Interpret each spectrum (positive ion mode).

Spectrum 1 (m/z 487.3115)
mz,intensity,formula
215.1381,999,C10H19N2O3+
102.0549,255,C4H8NO2+
243.1325,247,C11H19N2O4+
244.1355,170,
170.1183,144,
86.0982,134,
263.1419,132,C19H19O+
197.1298,131,C15H17+
120.0755,125,C3H10N3O2+
132.0983,124,
245.1885,122,C17H25O+
211.1446,114,
212.1353,113,
87.0561,100,
216.1339,100,C9H18N3O3+
412.6898,100,
455.2226,94,
217.1429,91,
141.0620,88,
136.0778,87,
110.0727,75,
291.1125,75,
What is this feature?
Ion C23H43N4O7+, likely [M+H]+ of C23H42N4O7; structure open. A better scan would help confirm this. RT = 4.1 min

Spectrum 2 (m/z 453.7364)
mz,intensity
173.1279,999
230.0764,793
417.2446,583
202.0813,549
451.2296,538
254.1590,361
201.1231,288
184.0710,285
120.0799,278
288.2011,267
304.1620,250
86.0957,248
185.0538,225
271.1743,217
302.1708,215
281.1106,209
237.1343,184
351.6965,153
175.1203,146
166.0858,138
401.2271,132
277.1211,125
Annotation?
By mass alone: 120.0799 C8H10N+, 86.0957 C5H12N+. RT = 3.8 min

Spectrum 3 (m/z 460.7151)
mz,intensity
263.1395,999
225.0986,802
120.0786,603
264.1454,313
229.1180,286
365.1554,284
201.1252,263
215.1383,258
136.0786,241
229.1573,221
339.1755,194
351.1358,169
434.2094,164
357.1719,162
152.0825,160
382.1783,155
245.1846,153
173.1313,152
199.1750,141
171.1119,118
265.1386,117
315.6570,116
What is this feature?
By mass alone: 173.1313 C13H17+. RT = 3.9 min

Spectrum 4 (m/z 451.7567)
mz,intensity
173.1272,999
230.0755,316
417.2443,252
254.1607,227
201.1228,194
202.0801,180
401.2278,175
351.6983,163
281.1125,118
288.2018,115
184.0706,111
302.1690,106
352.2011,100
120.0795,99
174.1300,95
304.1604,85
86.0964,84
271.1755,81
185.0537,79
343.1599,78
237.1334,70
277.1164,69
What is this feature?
By mass alone: 120.0795 C8H10N+, 86.0964 C5H12N+. RT = 3.9 min

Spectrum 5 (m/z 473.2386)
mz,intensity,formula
215.1378,999,C10H19N2O3+
120.0775,247,
231.1128,219,C13H15N2O2+
201.1210,146,C9H17N2O3+
200.1385,138,C9H18N3O2+
216.1398,63,
86.0938,56,
118.0836,43,
213.1561,38,
378.0893,36,
155.1185,36,
208.0744,35,
277.1193,32,
306.1136,32,
188.0718,32,
273.1240,32,
217.0873,31,
255.1661,30,
143.1174,30,
103.0586,30,
381.2180,29,
205.1267,28,
Identity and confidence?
Ion C24H33N4O6+, likely [M+H]+ of C24H32N4O6; structure open. RT = 4.0 min.
Chance of each structure: CC(C)C(NC(=O)C1CCCN1C(=O)C(Cc1ccccc1)NC(=O)C1CCC(=O)N1)C(=O)O as [M+H]+ (in silico) 0.17 | CC(C)C(NC(=O)C1CCCN1C(=O)C(Cc1ccccc1)NC(=O)C(N)CCC(=O)O)C(=O)O as [M+H-H2O]+ (in silico) 0.03 | not listed 0.80

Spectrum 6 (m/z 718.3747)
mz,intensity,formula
343.1584,999,
263.1378,559,C14H19N2O3+
428.2491,385,
456.2425,274,C20H34N5O7+
341.1816,154,
229.1530,147,C11H21N2O3+
229.1197,137,
136.0749,125,C8H10NO+
344.1588,119,
200.1400,102,
279.1352,99,
227.1026,99,
344.1913,98,
245.1256,95,
226.1168,80,C10H16N3O3+
166.0878,77,
201.1211,76,C9H17N2O3+
264.1429,76,
183.1498,75,
342.2066,75,
391.1983,73,
335.1742,72,C21H23N2O2+
What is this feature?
Ion C34H52N7O10+, likely [M+H]+ of C34H51N7O10; structure open. A better scan would help confirm this. RT = 4.1 min

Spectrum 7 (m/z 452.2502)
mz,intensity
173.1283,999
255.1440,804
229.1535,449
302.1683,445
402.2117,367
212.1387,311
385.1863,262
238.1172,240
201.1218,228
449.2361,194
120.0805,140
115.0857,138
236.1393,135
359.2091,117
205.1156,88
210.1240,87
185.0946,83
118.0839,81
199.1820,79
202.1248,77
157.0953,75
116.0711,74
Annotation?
By mass alone: 120.0805 C8H10N+, 115.0857 C5H11N2O+. RT = 4.1 min

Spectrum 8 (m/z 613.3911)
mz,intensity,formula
399.2603,999,C19H35N4O5+
183.1488,628,C10H19N2O+
211.1422,566,C11H19N2O2+
215.1380,550,C10H19N2O3+
187.1437,346,C9H19N2O2+
243.1319,338,
302.2053,259,C14H28N3O4+
268.1631,220,C13H22N3O3+
212.1464,179,
400.2628,166,
197.1269,130,C10H17N2O2+
171.1152,128,C13H15+
159.0924,116,
338.2089,110,C19H30O5+•
189.1223,93,C8H17N2O3+
86.0959,82,C5H12N+
184.1525,72,
216.1411,71,
356.2155,70,C17H30N3O5+
381.2462,69,
143.1149,68,
201.1252,66,C14H17O+
Best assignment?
Ion C29H53N6O8+, likely [M+H]+ of C29H52N6O8; structure open. RT = 4.0 min.
Chance of each structure for C29H52N6O8 [M+H]+: CCC(C)C(NC(=O)C(CC(C)C)NC(=O)C1CCCN1C(=O)C(NC(=O)C(N)C(C)O)C(C)CC)C(=O)NCC(=O)O (in silico) 0.11 | CCC(C)C(NC(=O)C(N)C(C)O)C(=O)NC(CC(C)C)C(=O)NC(C)C(=O)N1CCCC1C(=O)NC(C(=O)O)C(C)C 0.06 | CCC(C)C(NC(=O)C(NC(=O)C1CCCN1C(=O)C(NC(=O)CNC(=O)C(N)C(C)O)C(C)CC)C(C)CC)C(=O)O 0.03 | CC(C)CC(NC(=O)C1CCCN1C(=O)C(CC(C)C)NC(=O)C(N)C(C)O)C(=O)NC(C)C(=O)NC(C(=O)O)C(C)C (in silico) 0.03 | not listed 0.77

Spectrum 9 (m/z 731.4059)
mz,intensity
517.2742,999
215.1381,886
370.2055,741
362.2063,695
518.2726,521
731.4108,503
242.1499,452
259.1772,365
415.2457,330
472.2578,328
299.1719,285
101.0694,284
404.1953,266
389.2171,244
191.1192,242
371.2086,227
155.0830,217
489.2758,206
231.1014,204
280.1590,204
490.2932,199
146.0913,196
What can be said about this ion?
By mass alone: 101.0694 C4H9N2O+. RT = 4.2 min

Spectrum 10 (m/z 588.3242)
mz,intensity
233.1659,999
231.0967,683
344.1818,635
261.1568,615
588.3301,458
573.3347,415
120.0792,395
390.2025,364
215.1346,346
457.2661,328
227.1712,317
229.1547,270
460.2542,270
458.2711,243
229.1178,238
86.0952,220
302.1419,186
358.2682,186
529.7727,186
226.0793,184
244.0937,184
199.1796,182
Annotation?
By mass alone: 86.0952 C5H12N+. RT = 4.1 min

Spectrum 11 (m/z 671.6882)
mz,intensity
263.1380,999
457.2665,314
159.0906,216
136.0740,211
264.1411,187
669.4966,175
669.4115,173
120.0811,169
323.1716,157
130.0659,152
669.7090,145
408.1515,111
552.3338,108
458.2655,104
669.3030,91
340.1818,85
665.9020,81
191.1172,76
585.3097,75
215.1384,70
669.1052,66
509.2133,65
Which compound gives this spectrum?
By mass alone: 159.0906 C10H11N2+, 120.0811 C8H10N+. RT = 4.0 min

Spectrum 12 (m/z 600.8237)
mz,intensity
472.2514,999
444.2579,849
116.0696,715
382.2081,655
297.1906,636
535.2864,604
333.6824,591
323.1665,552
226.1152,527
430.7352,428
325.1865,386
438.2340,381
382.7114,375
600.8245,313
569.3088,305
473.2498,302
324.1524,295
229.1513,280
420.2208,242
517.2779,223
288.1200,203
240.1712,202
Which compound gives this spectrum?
By mass alone: 116.0696 C5H10NO2+. RT = 3.8 min

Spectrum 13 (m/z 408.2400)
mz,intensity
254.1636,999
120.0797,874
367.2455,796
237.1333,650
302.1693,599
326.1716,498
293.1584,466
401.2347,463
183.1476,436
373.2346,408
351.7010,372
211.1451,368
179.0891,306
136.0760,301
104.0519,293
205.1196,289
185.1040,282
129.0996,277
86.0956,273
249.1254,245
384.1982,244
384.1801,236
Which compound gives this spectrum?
By mass alone: 120.0797 C8H10N+, 86.0956 C5H12N+. RT = 3.8 min

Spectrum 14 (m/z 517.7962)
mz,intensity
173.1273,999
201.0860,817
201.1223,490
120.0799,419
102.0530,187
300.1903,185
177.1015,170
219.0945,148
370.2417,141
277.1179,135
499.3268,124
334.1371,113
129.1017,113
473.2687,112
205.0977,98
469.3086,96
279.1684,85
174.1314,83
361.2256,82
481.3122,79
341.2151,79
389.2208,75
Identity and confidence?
By mass alone: 120.0799 C8H10N+. RT = 4.0 min

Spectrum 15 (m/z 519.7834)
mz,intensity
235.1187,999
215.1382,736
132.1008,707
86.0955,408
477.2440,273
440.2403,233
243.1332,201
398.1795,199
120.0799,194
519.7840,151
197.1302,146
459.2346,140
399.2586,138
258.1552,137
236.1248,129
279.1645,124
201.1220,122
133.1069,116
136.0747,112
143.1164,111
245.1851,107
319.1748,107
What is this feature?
By mass alone: 120.0799 C8H10N+, 86.0955 C5H12N+. RT = 4.1 min

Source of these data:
Sample origin: Homo sapiens
MS platform: maXis
Preparation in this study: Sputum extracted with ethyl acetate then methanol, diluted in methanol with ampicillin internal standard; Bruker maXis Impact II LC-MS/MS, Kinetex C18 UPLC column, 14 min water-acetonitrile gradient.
This injection: method: Bruker maXis Impact II, C18 reversed-phase LC-MS/MS; extract: ethyl acetate and methanol; clinical group: cystic fibrosis; material: sputum
Title: Longitudinal CF Sputum Samples
